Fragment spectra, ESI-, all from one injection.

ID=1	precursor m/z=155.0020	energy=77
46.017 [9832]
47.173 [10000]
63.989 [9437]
Best ion formula, uncertain: C3H7O5S-. This scan alone may not settle the call. RT 575 s.

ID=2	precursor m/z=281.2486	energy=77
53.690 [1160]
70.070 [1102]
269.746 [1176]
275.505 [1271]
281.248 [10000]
Ion formula C18H33O2-; adduct and structure open. This scan alone may not settle the call. RT 575 s.

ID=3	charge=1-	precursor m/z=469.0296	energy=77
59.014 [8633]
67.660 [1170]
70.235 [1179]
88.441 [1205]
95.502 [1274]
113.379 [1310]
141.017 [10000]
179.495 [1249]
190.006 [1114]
Probably not a sample metabolite as such: salt cluster ion, C12H18O12Na5-. This scan alone may not settle the call. RT 575 s.

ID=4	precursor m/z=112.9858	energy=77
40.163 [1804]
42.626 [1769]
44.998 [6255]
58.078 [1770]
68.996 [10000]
Likely Trifluoroacetic acid, O=C(O)C(F)(F)F (C2HF3O2, [M-H]-). Some main peaks are unassigned, so the spectrum may be mixed. RT 575 s.

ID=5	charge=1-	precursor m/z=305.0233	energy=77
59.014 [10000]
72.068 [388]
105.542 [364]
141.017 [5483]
Probably not a sample metabolite as such: salt cluster ion, C8H12O8Na3-. This scan alone may not settle the call. RT 576 s.

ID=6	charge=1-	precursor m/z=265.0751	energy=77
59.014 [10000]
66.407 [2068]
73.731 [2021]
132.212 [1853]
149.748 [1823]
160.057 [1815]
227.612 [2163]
Best ion formula, uncertain: C10H17O6S-. This scan alone may not settle the call. RT 576 s.
Peaks: 59.014 = C2H3O2-

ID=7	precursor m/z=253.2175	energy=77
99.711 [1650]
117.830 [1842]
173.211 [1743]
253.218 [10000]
Ion formula C16H29O2-; adduct and structure open. This scan alone may not settle the call. RT 576 s.

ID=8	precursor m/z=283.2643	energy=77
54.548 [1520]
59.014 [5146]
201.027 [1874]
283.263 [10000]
Likely formula C18H36O2 ([M-H]-, ion C18H35O2-). The spectrum may be mixed. RT 577 s.
Peaks: 283.263 = precursor | 59.014 = C2H3O2-
Possible structures for C18H36O2 [M-H]- (probability): Palmityl acetate, CCCCCCCCCCCCCCCCOC(C)=O 27% | not listed 73%

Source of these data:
Species: Escherichia coli
MS platform: Thermo Orbitrap Exploris 240
Material: bacterial cell pellet
Treatment: untreated growth control
Strain: clinical isolate
Time: 0 h
Dataset: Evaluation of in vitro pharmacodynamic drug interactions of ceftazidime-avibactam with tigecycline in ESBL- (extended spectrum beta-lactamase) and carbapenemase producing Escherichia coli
